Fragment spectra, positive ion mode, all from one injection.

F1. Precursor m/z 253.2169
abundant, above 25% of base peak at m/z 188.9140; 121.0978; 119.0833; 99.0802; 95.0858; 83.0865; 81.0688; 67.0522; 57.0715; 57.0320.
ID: A weak lead: FA 16:2, C16H28O2, [M+H]+. Some main peaks are unassigned, so the spectrum may be mixed. RT = 16.1 min

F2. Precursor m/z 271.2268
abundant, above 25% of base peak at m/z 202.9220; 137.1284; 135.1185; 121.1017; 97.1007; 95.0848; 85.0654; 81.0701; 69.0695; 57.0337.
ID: Best ion formula, uncertain: C16H31O3+. (p = 0.59). RT = 16.1 min.
Peaks: 121.1017 = C9H13+ | 97.1007 = C7H13+ | 95.0848 = C7H11+ | 85.0654 = C5H9O+ | 81.0701 = C6H9+ | 69.0695 = C5H9+ | 57.0337 = C3H5O+

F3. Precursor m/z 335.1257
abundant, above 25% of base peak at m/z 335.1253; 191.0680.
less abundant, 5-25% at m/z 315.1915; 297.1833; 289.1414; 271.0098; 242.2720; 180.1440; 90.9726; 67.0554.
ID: The ion is C19H20NaO4+. This ion alone may not settle the call. RT = 16.1 min

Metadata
MS platform: 6545 Q-TOF LC/MS
Run type: blank
Data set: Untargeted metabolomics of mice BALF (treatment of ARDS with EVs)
